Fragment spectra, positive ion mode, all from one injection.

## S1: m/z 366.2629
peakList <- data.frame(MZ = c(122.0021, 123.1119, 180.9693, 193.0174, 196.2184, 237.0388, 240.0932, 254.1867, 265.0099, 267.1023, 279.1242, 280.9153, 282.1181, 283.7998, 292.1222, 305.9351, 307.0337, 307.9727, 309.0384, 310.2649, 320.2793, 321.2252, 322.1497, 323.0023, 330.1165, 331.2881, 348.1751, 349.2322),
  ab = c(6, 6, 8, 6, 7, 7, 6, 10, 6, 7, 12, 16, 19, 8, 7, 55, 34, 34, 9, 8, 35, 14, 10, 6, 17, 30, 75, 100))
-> Best ion formula, uncertain: C21H36NO4+. Some main peaks are unassigned, so the spectrum may be mixed. Retention time: 2004 s.

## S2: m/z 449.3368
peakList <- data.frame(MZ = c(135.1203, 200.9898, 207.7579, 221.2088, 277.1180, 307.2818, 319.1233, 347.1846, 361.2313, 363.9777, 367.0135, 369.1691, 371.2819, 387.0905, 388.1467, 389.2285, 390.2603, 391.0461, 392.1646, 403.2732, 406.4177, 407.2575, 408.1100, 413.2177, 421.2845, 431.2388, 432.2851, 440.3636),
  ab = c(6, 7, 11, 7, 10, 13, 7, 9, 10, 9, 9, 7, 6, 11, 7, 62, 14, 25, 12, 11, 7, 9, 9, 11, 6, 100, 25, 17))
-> The ion is C26H45N2O4+. This scan alone may not settle the call. Some main peaks are unassigned, so the spectrum may be mixed. Retention time: 1986 s.

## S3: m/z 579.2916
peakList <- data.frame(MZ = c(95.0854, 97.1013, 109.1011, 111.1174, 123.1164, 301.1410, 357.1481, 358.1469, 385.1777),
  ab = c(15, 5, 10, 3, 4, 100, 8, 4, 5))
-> Best ion formula, uncertain: C32H44NaO8+. Estimated probability 0.59. Retention time: 2002 s.
Peak assignments: 95.0854 C7H11+; 97.1013 C7H13+; 109.1011 C8H13+; 123.1164 C9H15+; 301.1410 C16H22NaO4+; 385.1777 C24H26NaO3+

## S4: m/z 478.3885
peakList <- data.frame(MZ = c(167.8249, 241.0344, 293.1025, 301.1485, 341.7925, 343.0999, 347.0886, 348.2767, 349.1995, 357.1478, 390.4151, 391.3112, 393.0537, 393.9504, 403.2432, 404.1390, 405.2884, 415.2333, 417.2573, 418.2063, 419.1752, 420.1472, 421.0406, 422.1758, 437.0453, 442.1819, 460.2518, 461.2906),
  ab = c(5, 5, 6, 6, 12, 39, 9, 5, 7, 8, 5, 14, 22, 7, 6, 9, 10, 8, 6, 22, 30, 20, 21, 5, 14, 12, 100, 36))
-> Best ion formula, uncertain: C29H52NO4+. This scan alone may not settle the call. Some main peaks are unassigned, so the spectrum may be mixed. Retention time: 1976 s.

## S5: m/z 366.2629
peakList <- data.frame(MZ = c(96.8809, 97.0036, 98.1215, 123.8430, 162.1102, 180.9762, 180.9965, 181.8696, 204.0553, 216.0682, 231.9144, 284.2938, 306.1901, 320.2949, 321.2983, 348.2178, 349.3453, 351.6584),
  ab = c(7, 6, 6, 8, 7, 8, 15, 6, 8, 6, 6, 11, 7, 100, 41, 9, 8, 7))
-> Best ion formula, uncertain: C21H36NO4+. This scan alone may not settle the call. Retention time: 2003 s.

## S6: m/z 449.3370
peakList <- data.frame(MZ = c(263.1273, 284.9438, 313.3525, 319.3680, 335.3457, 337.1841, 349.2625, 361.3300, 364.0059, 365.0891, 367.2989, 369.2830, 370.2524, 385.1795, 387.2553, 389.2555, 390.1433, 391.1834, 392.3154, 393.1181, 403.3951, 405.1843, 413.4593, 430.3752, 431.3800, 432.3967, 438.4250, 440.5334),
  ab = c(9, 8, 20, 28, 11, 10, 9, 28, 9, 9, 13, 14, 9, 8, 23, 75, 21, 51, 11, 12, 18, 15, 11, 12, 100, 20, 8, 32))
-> Best ion formula, uncertain: C26H45N2O4+. This scan alone may not settle the call. Some main peaks are unassigned, so the spectrum may be mixed. Retention time: 2008 s.

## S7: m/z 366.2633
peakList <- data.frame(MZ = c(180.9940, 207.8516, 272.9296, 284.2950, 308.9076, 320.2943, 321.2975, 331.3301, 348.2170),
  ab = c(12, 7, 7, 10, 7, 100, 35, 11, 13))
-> Best ion formula, uncertain: C21H36NO4+. This scan alone may not settle the call. Retention time: 1979 s.

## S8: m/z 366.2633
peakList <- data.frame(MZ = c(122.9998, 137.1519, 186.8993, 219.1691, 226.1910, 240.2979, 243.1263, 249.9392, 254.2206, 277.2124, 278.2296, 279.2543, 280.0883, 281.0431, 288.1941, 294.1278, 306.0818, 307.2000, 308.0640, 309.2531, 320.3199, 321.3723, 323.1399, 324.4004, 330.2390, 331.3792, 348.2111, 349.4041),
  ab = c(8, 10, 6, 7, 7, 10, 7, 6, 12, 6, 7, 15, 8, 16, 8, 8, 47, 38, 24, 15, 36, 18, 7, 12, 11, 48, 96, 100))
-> Best ion formula, uncertain: C21H36NO4+. Some main peaks are unassigned, so the spectrum may be mixed. Retention time: 1980 s.

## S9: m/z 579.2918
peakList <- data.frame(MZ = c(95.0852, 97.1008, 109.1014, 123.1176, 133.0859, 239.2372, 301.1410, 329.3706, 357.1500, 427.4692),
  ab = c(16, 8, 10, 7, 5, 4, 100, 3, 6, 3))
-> Best ion formula, uncertain: C32H44NaO8+. Estimated probability 0.59. Retention time: 1977 s.
Peak assignments: 95.0852 C7H11+; 97.1008 C7H13+; 109.1014 C8H13+; 123.1176 C9H15+; 301.1410 C16H22NaO4+

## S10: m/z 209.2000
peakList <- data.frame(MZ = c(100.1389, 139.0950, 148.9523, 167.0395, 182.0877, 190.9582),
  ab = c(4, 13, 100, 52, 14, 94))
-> Reads as siloxane background ion. This scan alone may not settle the call. Estimated probability 0.93. Retention time: 1971 s.

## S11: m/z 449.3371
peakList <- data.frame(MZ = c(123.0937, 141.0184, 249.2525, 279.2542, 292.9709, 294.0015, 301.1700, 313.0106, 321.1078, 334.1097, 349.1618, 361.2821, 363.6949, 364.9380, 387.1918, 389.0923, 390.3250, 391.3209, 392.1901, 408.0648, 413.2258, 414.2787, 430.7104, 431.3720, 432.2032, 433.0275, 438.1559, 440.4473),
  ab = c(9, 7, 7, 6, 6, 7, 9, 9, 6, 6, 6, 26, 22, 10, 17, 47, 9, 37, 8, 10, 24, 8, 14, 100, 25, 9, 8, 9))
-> Best ion formula, uncertain: C26H45N2O4+. This scan alone may not settle the call. Some main peaks are unassigned, so the spectrum may be mixed. Retention time: 1998 s.

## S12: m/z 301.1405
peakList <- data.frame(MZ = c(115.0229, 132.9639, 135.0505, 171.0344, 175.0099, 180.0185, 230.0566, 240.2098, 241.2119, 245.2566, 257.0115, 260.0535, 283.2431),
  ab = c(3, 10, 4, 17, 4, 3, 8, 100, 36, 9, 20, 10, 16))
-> Best ion formula, uncertain: C16H22NaO4+. This scan alone may not settle the call. Some main peaks are unassigned, so the spectrum may be mixed. Retention time: 2002 s.

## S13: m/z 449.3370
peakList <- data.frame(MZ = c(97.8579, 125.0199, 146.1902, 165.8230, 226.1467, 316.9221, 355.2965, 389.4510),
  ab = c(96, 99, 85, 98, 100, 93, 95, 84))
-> Best ion formula, uncertain: C26H45N2O4+. This scan alone may not settle the call. Retention time: 2007 s.

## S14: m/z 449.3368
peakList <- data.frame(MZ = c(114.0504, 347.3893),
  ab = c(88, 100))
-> The ion is C26H45N2O4+. This scan alone may not settle the call. Retention time: 1974 s.

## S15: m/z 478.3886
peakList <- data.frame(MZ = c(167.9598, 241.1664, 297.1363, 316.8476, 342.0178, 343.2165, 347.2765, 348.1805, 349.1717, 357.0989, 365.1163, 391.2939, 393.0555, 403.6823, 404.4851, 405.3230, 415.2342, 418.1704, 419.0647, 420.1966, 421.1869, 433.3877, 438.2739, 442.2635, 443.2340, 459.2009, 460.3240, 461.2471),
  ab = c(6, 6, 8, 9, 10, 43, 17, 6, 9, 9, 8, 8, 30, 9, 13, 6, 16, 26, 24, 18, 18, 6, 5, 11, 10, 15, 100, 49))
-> Best ion formula, uncertain: C29H52NO4+. Some main peaks are unassigned, so the spectrum may be mixed. Retention time: 2000 s.

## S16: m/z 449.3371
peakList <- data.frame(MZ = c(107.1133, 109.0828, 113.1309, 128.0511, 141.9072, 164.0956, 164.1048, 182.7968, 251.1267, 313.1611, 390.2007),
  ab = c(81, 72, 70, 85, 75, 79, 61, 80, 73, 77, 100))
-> Best ion formula, uncertain: C26H45N2O4+. This scan alone may not settle the call. Retention time: 1997 s.

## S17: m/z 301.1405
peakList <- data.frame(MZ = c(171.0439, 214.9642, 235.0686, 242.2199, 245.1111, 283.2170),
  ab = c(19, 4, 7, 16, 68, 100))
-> Ion C16H22NaO4+, likely [M+Na]+ of C16H22O4; structure open. Some main peaks are unassigned, so the spectrum may be mixed. Retention time: 1984 s.

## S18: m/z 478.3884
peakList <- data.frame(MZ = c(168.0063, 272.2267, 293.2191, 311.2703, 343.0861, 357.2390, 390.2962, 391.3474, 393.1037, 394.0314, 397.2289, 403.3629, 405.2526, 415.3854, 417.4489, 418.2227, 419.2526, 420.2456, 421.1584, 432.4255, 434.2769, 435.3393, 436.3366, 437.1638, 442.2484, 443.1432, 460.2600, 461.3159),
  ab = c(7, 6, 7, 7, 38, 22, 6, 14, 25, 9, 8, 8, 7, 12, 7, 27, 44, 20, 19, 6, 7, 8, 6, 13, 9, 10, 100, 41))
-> Best ion formula, uncertain: C29H52NO4+. Some main peaks are unassigned, so the spectrum may be mixed. Retention time: 2011 s.

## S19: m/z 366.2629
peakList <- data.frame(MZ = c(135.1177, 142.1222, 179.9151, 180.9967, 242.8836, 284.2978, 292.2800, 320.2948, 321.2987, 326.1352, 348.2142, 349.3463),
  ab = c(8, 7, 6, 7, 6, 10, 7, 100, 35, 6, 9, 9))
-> Best ion formula, uncertain: C21H36NO4+. This scan alone may not settle the call. Retention time: 1991 s.

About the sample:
Source: Homo sapiens
Instrument: LTQ Velos ETD
Preparation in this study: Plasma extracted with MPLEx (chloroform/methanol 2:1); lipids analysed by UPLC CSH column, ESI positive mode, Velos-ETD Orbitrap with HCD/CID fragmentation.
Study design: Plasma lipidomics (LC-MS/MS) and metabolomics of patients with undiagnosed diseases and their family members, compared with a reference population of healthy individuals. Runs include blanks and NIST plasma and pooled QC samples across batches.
This injection: clinical group: undiagnosed disease network participant (proband or relative); method: LC-MS/MS lipidomics, positive mode; material: blood plasma
Data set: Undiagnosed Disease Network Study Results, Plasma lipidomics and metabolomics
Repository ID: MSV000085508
